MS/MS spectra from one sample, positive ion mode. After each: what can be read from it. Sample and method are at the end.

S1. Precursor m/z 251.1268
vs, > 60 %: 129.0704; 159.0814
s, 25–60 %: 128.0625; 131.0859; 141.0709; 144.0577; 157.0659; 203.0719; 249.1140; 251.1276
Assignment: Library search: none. No formula scored well. Fragments with one fitting formula: 131.0859 C10H11+, 129.0704 C10H9+. It comes off at 194 s.

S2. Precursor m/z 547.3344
vs, > 60 %: 267.1584 [C15H23O4+]
s, 25–60 %: 89.0600 [C4H9O2+ (*CCOCCO)]; 133.0865 [C6H13O3+ (*CCOCCOCCO)]; 307.1539; 319.1078
m, 5–25 %: 285.1330 [C14H21O6+]; 287.1181; 301.0996; 320.1146; 545.2673
Assignment: Likely dodecaethylene glycol, OCCOCCOCCOCCOCCOCCOCCOCCOCCOCCOCCOCCO (C24H50O13, [M+H]+). This scan alone may not settle the call. It comes off at 199 s.
Structure candidates for C24H50O13 [M+H]+, most likely first: dodecaethylene glycol, OCCOCCOCCOCCOCCOCCOCCOCCOCCOCCOCCOCCO (0.78); something else (0.22)

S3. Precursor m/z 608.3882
vs, > 60 %: 89.0604 [C4H9O2+]; 133.0868 [C6H13O3+]
s, 25–60 %: 177.1134 [C8H17O4+]
m, 5–25 %: 221.1396 [C10H21O5+]; 267.1581; 347.1589; 381.1356; 591.3616 [C26H55O14+ loss of NH3]; 592.3682; 608.3875 [C26H58NO14+ precursor]
Assignment: Tentatively HO-PEG13-OH, OCCOCCOCCOCCOCCOCCOCCOCCOCCOCCOCCOCCOCCO (C26H54O14, [M+NH4]+). This scan alone may not settle the call. It comes off at 203 s.
Structure candidates for C26H54O14 [M+NH4]+, most likely first: HO-PEG13-OH, OCCOCCOCCOCCOCCOCCOCCOCCOCCOCCOCCOCCOCCO (0.67); something else (0.33)

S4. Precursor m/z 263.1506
vs, > 60 %: 97.1015 [C7H13+ loss of C5H10O6]; 125.0970 [C8H13O+ loss of C4H10O5]
s, 25–60 %: 83.0865 [C6H11+ loss of C6H12O6]; 107.0862 [C8H11+ loss of C4H12O6]; 171.1030; 189.1136; 227.1298
m, 5–25 %: 123.0813 [C8H11O+ loss of C4H12O5]; 135.0815 [C9H11O+ loss of C3H12O5]; 151.1135
Assignment: Likely the lipid MG 9:1;O2 (C12H22O6, [M+H]+). It comes off at 205 s.

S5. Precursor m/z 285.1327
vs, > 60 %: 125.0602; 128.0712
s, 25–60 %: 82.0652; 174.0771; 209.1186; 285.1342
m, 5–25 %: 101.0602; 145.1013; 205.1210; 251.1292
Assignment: Ion formula probably C12H22NaO6+. This ion alone may not settle the call. It comes off at 206 s.

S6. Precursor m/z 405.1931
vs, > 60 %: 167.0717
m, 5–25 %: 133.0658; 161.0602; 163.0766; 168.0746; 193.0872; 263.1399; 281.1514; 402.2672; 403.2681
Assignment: Composition C22H29O7+; not identified further. This scan alone may not settle the call. It comes off at 207 s.

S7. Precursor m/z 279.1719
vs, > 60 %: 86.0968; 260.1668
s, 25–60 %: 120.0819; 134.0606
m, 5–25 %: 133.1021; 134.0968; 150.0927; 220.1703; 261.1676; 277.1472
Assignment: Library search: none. No formula scored well. Fragments with one fitting formula: 134.0968 C9H12N+, 133.1021 C10H13+, 86.0968 C5H12N+. Commonly read as 86.0968 (leucine or isoleucine immonium), though other structures fit. It comes off at 208 s.

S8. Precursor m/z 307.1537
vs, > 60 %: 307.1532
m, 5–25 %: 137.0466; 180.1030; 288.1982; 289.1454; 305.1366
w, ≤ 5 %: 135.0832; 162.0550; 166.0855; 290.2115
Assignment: Ion formula probably C17H23O5+. This scan alone may not settle the call. It comes off at 210 s.

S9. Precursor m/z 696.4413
vs, > 60 %: 133.0869 [C6H13O3+ (*CCOCCOCCO)]
s, 25–60 %: 89.0606 [C4H9O2+ (*CCOCCO)]; 177.1132 [C8H17O4+ (*CCOCCOCCOCCO)]
m, 5–25 %: 131.0712 [C6H11O3+]; 134.0905; 221.1398; 395.2067; 511.2222 [C18H39O16+ loss of C12H27N]; 679.4133 [C30H63O16+ loss of NH3]; 696.4428 [C30H66NO16+ precursor]
Assignment: Likely HO-PEG15-OH, OCCOCCOCCOCCOCCOCCOCCOCCOCCOCCOCCOCCOCCOCCOCCO (C30H62O16, [M+NH4]+). This scan alone may not settle the call. It comes off at 212 s.
Structure candidates for C30H62O16 [M+NH4]+, most likely first: HO-PEG15-OH, OCCOCCOCCOCCOCCOCCOCCOCCOCCOCCOCCOCCOCCOCCOCCO (0.73); something else (0.27)

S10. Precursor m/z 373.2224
vs, > 60 %: 109.1022 [C8H13+]; 135.1179 [C10H15+]; 193.1600 [C13H21O+ loss of C6H12O6]; 211.1715
s, 25–60 %: 137.0968 [C9H13O+]; 151.1492 [C11H19+]; 175.1497
m, 5–25 %: 119.0870; 133.1008 [C10H13+]; 371.1636
Assignment: Ion formula probably C19H33O7+. The call may need more than this one scan. It comes off at 214 s.

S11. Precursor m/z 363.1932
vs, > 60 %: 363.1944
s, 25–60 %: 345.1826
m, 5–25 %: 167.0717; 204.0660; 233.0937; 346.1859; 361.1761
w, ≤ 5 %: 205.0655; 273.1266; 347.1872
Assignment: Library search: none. No formula scored well. Mass differences fit H2O to 345.1826. It comes off at 217 s.

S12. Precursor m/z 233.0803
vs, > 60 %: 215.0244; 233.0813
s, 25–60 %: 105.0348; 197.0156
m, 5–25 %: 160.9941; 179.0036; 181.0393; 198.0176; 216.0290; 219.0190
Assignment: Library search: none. No formula scored well. It comes off at 221 s.

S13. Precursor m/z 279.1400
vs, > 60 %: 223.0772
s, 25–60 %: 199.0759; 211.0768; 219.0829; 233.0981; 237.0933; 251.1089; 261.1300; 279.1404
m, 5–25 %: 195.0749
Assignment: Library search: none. No formula scored well. Mass differences fit H2O to 261.1300, C3H6 to 237.0933, C4H8 to 223.0772, C5H8 to 211.0768. It comes off at 225 s.

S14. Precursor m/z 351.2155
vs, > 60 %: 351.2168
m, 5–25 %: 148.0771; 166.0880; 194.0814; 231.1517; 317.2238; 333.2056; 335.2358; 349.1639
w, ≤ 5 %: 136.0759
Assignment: Ion formula probably C20H31O5+. This scan alone may not settle the call. It comes off at 229 s.

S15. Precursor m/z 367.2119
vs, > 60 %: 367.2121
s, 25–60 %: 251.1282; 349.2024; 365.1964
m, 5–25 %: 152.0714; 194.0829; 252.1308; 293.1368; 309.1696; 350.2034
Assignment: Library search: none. Candidate ion formulas, none certain: C20H31O6+ (55% of fragment height). Top candidate: [M+H]+ of C20H30O6. Under C20H31O6+: main product ions: 349.2024 C20H29O5+, 309.1696 C17H25O5+, 251.1282 C14H19O4+. It comes off at 229 s.

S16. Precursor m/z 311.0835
vs, > 60 %: 156.0783
s, 25–60 %: 108.0452 [C6H6NO+]; 156.0129
m, 5–25 %: 92.0502 [C6H6N+ (*c1ccc(N)cc1)]; 154.0627 [C8H10O3+•]; 155.0700 [C8H11O3+ loss of C4H4N4OS]; 173.0599; 218.0249; 245.1055; 311.0835 [C12H15N4O4S+ precursor]
Assignment: Likely Sulfadimethoxine, COc1cc(NS(=O)(=O)c2ccc(N)cc2)nc(OC)n1 (C12H14N4O4S, [M+H]+). Likely class: Benzene and substituted derivatives. It comes off at 230 s.
Structure candidates for C12H14N4O4S [M+H]+, most likely first: Sulfadimethoxine, COc1cc(NS(=O)(=O)c2ccc(N)cc2)nc(OC)n1 (0.79); sulphamoprine, COc1cc(OC)nc(NS(=O)(=O)c2ccc(N)cc2)n1 (0.09); Sulfadoxine, COc1ncnc(NS(=O)(=O)c2ccc(N)cc2)c1OC (0.05); something else (0.07)

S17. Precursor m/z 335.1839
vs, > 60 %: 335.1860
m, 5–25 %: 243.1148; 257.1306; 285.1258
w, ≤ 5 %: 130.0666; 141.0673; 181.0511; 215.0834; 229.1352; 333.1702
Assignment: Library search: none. No formula scored well. It comes off at 233 s.

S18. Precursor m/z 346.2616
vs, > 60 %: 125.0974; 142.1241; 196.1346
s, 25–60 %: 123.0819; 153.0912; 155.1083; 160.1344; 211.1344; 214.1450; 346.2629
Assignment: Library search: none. No formula scored well. It comes off at 234 s.

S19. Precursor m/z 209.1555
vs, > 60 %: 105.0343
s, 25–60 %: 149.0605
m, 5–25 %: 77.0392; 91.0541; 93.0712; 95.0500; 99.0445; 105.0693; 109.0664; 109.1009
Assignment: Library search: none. No formula scored well. Fragments with one fitting formula: 99.0445 C5H7O2+, 95.0500 C6H7O+, 91.0541 C7H7+, 77.0392 C6H5+. Commonly read as 91.0541 (benzyl or tropylium), though other structures fit. It comes off at 237 s.

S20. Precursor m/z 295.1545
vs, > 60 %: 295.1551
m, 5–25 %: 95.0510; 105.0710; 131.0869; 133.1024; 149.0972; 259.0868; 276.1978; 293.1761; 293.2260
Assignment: Ion C16H23O5+, likely [M+H]+ of C16H22O5; structure open. It comes off at 238 s.

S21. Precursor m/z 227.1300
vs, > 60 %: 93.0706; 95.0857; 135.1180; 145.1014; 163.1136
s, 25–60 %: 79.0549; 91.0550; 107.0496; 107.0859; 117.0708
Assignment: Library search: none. No formula scored well. Mass differences fit CH2O2 + H2O to 163.1136. Fragments with one fitting formula: 107.0859 C8H11+, 107.0496 C7H7O+, 95.0857 C7H11+, 93.0706 C7H9+, 91.0550 C7H7+, 79.0549 C6H7+. Commonly read as 91.0550 (benzyl or tropylium), though other structures fit. It comes off at 248 s.

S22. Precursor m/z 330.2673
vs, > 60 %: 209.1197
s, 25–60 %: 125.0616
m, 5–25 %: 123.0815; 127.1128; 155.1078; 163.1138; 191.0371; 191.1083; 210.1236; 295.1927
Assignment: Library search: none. No formula scored well. It comes off at 254 s.

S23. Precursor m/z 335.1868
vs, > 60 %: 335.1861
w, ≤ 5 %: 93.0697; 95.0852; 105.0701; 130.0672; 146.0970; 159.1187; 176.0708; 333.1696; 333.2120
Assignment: Ion formula probably C19H27O5+. The call may need more than this one scan. It comes off at 255 s.

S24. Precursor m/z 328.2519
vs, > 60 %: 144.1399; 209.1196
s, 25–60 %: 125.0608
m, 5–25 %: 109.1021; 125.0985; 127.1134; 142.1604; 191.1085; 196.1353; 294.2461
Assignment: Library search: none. No formula scored well. Fragments with one fitting formula: 109.1021 C8H13+. It comes off at 260 s.

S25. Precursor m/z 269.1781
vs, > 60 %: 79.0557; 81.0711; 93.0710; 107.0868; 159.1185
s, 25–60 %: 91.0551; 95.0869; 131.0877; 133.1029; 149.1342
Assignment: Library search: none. No formula scored well. Fragments with one fitting formula: 91.0551 C7H7+. Commonly read as 91.0551 (benzyl or tropylium), though other structures fit. It comes off at 266 s.

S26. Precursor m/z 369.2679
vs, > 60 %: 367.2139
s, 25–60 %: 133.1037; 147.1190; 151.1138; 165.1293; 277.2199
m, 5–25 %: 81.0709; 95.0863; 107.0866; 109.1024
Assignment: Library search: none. No formula scored well. Fragments with one fitting formula: 95.0863 C7H11+. It comes off at 266 s.

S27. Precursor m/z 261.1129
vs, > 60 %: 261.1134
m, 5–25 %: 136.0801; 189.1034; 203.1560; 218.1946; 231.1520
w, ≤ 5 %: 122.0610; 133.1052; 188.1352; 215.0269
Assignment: Ion formula probably C15H17O4+. This scan alone may not settle the call. It comes off at 271 s.

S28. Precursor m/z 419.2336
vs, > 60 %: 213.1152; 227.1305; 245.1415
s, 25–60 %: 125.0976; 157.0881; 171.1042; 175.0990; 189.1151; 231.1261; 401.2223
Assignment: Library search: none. No formula scored well. Mass differences fit H2O to 401.2223. It comes off at 275 s.

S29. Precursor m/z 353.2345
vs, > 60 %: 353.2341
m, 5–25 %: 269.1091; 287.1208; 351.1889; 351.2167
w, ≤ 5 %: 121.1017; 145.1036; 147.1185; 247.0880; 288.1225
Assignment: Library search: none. No formula scored well. Fragments with one fitting formula: 121.1017 C9H13+. It comes off at 277 s.

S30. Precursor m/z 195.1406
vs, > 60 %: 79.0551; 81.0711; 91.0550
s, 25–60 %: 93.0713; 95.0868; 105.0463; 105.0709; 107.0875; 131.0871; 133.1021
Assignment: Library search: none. No formula scored well. Fragments with one fitting formula: 133.1021 C10H13+, 91.0550 C7H7+, 79.0551 C6H7+. Commonly read as 91.0550 (benzyl or tropylium), though other structures fit. It comes off at 278 s.

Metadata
Source: Mus musculus
Instrument: impact
Study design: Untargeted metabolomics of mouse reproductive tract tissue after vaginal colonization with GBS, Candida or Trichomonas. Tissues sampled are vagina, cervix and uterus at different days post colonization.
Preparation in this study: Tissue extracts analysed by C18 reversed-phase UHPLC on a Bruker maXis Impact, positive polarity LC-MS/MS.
Method: C18 RP-UHPLC positive maXis Impact
Material: vagina
Treatment: Trichomonas colonization
Keywords: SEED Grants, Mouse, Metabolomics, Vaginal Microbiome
